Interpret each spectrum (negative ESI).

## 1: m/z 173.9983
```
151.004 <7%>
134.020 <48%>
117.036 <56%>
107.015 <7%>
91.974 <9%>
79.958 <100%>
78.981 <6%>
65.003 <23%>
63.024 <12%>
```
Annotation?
Likely multiply charged ion. This ion alone may not settle the call. Elutes at 396 s. CE 53.

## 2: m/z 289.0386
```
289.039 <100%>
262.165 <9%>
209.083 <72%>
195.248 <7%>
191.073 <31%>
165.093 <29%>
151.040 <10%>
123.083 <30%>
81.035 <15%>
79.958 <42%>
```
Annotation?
Ion C11H13O7S-, likely [M-H]- of C11H14O7S; structure open. Elutes at 396 s. CE 53.
Peak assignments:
- 81.035 C5H5O-
- 151.040 C8H7O3- (C3H6O4S lost)
- 165.093 C10H13O2- (CO5S lost)
- 191.073 C11H11O3- (H2O4S lost)
- 209.083 C11H13O4- (SO3 lost)
- 289.039 C11H13O7S- precursor

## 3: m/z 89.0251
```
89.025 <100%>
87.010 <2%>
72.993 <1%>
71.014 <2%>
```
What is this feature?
Ion C3H5O3-, likely [M-H]- of C3H6O3; structure open. Elutes at 399 s. CE 53.
Peak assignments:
- 71.014 C3H3O2- (H2O lost)
- 72.993 C2HO3- (CH4 lost)
- 89.025 C3H5O3- precursor
Candidates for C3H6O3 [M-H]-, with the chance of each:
- Lactic acid, CC(O)C(=O)O 0.12
- 1,1-dihydroxypropan-2-one, CC(=O)C(O)O 0.08
- Dihydroxyacetone, O=C(CO)CO 0.06
- prop-2-ene-1,1,2-triol, C=C(O)C(O)O 0.05
- 3,3-dihydroxypropanal, O=CCC(O)O 0.04
- none of these 0.65

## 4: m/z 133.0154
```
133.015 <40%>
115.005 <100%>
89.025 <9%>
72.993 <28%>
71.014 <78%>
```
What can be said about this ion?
Losses from the precursor: H2O to 115.005. Elutes at 399 s. CE 53.

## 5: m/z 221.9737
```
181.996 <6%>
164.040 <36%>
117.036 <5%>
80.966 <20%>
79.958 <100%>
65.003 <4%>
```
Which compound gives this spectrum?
Likely inorganic or metal-containing ion. Elutes at 399 s. CE 53.

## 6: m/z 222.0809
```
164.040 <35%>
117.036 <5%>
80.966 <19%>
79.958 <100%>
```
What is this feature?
Probably not a sample metabolite as such: calcium adduct ion, CaC10H16NO2-. The spectrum may be mixed. Elutes at 399 s. CE 53.

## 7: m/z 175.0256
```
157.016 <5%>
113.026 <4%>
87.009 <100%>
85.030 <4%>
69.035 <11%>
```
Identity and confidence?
The ion at 87.009 would be the monomer if this is a proton-bound dimer. Elutes at 402 s. CE 53.

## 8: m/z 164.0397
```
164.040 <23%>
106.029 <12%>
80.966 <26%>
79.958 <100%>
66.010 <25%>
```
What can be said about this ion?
Ion C5H10NO3S-, likely [M-H]- of C5H11NO3S; structure open. Elutes at 403 s. CE 53.
Peak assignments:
- 80.966 HO3S- (C5H9N lost)
- 164.040 C5H10NO3S- precursor

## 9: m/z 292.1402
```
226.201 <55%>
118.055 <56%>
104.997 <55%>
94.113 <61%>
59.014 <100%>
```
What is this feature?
Ion formula probably C12H22NO7-. A better scan would help confirm this. Much of the strong signal is not assigned to this ion. Elutes at 406 s. CE 53.

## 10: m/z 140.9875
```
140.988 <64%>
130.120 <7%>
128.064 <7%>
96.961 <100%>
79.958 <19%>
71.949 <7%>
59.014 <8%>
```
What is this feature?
Likely inorganic or metal-containing ion. Elutes at 406 s. CE 53.

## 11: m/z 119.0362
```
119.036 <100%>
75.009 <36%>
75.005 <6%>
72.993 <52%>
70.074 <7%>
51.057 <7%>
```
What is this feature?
No annotation. Elutes at 409 s. CE 53.

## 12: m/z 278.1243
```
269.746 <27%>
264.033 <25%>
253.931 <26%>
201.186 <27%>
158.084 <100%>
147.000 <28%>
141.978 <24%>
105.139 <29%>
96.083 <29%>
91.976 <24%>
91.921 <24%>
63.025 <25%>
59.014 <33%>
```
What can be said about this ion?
Ion formula probably C11H20NO7-. Elutes at 409 s. CE 53.

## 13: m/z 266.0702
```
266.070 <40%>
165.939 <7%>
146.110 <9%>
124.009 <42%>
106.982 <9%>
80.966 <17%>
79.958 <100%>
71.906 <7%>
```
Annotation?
Probably not a sample metabolite as such: calcium adduct ion, CaC11H16NO4-. Elutes at 409 s. CE 53.

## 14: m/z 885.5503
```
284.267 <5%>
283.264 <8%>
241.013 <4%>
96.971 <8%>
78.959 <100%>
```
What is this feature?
Likely the lipid PI 38:4 (C47H83O13P, [M-H]-). Elutes at 416 s. CE 53.
Peak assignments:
- 78.959 O3P-
- 96.971 H2O4P-
- 241.013 C6H10O8P-
- 283.264 C18H35O2-

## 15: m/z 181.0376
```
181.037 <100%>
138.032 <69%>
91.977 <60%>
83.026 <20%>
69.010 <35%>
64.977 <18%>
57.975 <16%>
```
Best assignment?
Losses from the precursor: HNCO to 138.032. Elutes at 416 s. CE 53.

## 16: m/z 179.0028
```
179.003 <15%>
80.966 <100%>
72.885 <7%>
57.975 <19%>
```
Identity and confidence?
Likely inorganic or metal-containing ion. A better scan would help confirm this. Elutes at 416 s. CE 53.

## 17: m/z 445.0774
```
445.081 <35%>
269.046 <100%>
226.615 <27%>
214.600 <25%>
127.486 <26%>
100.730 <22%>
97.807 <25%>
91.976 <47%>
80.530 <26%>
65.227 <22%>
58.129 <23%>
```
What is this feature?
Ion formula probably C21H17O11-. A better scan would help confirm this. Much of the strong signal is not assigned to this ion. Elutes at 417 s. CE 53.

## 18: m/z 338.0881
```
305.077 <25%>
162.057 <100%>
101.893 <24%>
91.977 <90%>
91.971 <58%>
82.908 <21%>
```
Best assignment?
Ion formula probably C15H16NO8-. A better scan would help confirm this. Much of the strong signal is not assigned to this ion. Elutes at 420 s. CE 53.

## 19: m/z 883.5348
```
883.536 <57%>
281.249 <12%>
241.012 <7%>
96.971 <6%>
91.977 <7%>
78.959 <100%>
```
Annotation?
A weak lead: PI 38:5, C47H81O13P, [M-H]-. Elutes at 420 s. CE 53.
Peak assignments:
- 78.959 O3P-
- 96.971 H2O4P-
- 241.012 C6H10O8P-
- 281.249 C18H33O2-
- 883.536 C47H80O13P- precursor

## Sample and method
Source: Rattus norvegicus
MS platform: Thermo Q Exactive Orbitrap
Time: 3 weeks treatment
Dose: 15 mg/kg/day
Material: serum
Health: control (group housed)
Treatment: fluoxetine
Run details: group: Control
Dataset: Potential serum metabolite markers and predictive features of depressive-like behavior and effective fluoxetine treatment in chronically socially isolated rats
